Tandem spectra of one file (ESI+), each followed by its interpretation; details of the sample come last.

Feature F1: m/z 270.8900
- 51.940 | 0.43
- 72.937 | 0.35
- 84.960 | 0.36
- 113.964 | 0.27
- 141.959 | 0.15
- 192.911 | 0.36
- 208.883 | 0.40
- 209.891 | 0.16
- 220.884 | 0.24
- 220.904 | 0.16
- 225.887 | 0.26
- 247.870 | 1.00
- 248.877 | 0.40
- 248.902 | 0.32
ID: Reads as inorganic or metal-containing ion. (p = 0.80). Retention 738 s.

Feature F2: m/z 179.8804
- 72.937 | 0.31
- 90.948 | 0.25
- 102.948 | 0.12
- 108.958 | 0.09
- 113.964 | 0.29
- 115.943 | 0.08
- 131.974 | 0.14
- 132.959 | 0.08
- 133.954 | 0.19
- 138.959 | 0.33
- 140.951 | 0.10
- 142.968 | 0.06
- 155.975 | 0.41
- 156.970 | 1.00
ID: Reads as inorganic or metal-containing ion. (p = 0.80). Retention 734 s.

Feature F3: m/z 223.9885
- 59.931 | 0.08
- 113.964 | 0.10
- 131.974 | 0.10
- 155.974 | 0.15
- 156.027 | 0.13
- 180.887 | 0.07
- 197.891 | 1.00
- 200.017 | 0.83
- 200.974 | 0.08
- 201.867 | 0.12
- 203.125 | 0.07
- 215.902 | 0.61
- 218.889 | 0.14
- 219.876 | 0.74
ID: Reads as inorganic or metal-containing ion. (p = 0.80). Retention 737 s.

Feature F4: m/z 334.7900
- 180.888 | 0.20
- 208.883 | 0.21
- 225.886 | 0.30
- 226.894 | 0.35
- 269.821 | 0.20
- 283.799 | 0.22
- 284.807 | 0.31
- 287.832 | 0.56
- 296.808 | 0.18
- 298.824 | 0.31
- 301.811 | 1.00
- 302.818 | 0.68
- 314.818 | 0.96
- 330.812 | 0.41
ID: Reads as inorganic or metal-containing ion. (p = 0.80). Retention 736 s.

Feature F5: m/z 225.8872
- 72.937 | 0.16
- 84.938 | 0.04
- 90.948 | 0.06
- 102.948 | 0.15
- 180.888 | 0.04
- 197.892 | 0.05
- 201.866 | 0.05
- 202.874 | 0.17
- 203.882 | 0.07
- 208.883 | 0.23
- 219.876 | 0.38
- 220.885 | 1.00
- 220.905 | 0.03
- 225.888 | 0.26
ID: Reads as inorganic or metal-containing ion. (p = 0.80). Retention 738 s.

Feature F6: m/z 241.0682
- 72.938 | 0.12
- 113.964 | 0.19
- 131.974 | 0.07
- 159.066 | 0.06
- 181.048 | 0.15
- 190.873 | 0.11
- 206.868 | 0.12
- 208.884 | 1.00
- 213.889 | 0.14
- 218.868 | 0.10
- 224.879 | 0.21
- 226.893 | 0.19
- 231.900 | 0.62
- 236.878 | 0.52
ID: The ion is C9H14NaO6+. Much of the strong signal is not assigned to this ion. Retention 734 s.

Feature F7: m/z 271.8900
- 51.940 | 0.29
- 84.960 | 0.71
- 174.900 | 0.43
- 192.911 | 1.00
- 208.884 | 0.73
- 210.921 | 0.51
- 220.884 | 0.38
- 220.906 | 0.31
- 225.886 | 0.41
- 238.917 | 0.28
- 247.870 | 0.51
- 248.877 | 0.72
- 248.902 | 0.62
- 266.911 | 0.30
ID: Reads as inorganic or metal-containing ion. (p = 0.80). Retention 735 s.

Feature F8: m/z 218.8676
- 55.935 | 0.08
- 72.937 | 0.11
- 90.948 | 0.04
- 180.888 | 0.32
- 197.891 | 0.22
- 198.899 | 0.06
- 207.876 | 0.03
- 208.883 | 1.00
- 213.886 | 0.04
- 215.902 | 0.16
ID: Reads as inorganic or metal-containing ion. (p = 0.80). Retention 739 s.

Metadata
Sample origin: Mus musculus
Instrument: Q Exactive
Preparation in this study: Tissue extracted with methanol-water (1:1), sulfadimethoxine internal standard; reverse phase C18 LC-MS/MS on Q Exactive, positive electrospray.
Sample: extract: methanol-water (1:1); method: reverse phase C18, positive ESI, Q Exactive; material: liver
Project: ABX 3D Mouse Plates 1-16
